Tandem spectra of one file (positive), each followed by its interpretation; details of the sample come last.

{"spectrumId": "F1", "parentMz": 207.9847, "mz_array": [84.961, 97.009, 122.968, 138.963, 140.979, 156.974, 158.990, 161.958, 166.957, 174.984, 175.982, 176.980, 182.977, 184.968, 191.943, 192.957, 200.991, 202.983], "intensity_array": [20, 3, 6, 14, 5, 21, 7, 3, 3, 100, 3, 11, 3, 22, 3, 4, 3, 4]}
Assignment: Reads as inorganic or metal-containing ion. It comes off at 23 s.

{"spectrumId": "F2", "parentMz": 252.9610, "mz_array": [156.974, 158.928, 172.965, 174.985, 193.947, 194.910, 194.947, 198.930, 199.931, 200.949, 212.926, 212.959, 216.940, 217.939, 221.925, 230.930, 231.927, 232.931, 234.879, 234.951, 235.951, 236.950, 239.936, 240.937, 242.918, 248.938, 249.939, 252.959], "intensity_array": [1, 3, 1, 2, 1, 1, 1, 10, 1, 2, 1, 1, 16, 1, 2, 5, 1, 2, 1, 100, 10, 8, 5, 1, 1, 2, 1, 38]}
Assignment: Reads as inorganic or metal-containing ion. It comes off at 2 s.

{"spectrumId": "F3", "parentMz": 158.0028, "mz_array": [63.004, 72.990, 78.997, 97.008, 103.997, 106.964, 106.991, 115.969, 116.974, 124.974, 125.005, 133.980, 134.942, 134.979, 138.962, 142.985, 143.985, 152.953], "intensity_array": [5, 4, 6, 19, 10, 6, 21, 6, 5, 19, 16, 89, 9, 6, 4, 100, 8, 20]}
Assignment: Reads as inorganic or metal-containing ion. It comes off at 1 s.

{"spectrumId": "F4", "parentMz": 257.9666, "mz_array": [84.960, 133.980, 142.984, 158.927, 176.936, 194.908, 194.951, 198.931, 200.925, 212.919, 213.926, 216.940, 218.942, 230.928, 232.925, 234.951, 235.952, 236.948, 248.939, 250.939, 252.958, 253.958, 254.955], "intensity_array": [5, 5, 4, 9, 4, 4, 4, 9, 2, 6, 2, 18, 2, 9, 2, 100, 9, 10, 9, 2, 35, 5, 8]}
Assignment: Reads as inorganic or metal-containing ion. It comes off at 3 s.

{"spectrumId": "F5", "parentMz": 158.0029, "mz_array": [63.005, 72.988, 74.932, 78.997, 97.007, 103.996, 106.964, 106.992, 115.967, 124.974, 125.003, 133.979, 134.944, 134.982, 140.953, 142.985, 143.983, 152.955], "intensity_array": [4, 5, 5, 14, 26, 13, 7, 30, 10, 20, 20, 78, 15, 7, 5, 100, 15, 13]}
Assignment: Reads as inorganic or metal-containing ion. It comes off at 24 s.

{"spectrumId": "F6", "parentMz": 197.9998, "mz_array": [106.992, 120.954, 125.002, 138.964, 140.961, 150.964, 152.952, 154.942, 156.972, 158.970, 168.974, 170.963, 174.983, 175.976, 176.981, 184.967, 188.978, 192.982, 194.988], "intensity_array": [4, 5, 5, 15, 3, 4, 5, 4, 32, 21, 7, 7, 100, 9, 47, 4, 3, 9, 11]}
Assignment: Reads as inorganic or metal-containing ion. It comes off at 24 s.

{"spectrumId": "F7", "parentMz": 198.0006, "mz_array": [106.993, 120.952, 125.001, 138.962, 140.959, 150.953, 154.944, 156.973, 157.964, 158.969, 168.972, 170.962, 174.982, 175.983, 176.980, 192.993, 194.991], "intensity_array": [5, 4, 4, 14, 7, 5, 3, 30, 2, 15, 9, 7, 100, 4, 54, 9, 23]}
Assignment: Reads as inorganic or metal-containing ion. It comes off at 26 s.

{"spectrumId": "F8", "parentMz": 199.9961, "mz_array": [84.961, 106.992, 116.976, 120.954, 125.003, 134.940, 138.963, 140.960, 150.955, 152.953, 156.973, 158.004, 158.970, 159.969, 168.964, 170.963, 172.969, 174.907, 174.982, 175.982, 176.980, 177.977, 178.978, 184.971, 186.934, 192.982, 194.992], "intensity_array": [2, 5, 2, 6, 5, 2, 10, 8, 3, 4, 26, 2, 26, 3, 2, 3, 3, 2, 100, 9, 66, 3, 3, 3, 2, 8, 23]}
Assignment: Reads as inorganic or metal-containing ion. It comes off at 10 s.

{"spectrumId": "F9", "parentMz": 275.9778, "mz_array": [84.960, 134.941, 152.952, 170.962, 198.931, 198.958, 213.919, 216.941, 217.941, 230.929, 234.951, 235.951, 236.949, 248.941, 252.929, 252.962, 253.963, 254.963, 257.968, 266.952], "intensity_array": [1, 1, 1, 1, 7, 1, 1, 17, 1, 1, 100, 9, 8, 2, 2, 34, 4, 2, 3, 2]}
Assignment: Reads as inorganic or metal-containing ion. It comes off at 8 s.

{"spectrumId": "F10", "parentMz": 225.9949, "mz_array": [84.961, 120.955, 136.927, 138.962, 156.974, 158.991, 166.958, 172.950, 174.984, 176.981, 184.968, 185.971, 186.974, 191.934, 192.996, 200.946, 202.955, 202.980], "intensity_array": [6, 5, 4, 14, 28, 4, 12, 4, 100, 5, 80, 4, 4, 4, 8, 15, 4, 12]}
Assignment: Reads as inorganic or metal-containing ion. It comes off at 24 s.

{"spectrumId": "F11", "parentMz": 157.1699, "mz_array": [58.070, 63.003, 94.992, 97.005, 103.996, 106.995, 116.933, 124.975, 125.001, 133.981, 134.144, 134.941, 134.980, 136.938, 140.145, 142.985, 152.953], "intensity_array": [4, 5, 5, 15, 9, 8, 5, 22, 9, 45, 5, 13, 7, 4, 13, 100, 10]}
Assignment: Ion formula probably C9H21N2+. This spectrum alone may not be enough to confirm it. Much of the strong signal is not assigned to this ion. It comes off at 14 s.

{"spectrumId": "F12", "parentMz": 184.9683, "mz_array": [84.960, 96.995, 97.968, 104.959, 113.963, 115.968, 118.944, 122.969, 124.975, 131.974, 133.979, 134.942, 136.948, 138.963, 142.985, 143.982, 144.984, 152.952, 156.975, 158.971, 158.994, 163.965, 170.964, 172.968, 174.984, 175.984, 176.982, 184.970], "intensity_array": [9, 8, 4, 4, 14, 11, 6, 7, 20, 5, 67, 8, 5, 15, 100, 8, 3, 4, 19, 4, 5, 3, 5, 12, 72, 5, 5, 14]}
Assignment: Reads as inorganic or metal-containing ion. It comes off at 8 s.

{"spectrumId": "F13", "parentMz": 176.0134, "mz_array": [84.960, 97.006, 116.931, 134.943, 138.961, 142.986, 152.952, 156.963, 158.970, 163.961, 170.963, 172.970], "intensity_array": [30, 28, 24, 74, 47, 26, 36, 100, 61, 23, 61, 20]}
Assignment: Reads as inorganic or metal-containing ion. It comes off at 8 s.

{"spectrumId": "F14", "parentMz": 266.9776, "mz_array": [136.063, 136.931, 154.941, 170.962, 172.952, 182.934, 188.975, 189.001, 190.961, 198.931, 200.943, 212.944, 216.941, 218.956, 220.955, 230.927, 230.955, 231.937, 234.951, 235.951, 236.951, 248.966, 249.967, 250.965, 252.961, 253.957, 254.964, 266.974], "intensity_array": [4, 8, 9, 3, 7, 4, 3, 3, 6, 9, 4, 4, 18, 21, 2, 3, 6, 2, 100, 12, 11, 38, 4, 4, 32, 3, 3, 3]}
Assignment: Reads as inorganic or metal-containing ion. It comes off at 20 s.

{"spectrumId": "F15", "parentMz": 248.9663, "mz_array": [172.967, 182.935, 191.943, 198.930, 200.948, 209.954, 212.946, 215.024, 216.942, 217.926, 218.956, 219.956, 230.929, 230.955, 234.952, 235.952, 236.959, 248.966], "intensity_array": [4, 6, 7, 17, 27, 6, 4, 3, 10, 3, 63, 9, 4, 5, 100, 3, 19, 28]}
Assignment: Reads as inorganic or metal-containing ion. It comes off at 21 s.

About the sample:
Organism or sample type: Mus musculus
Mass spectrometer: impact
Preparation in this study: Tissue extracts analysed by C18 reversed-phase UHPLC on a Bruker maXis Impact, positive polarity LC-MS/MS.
Treatment: GBS colonization
Material: vagina
Method: C18 RP-UHPLC positive maXis Impact
MassIVE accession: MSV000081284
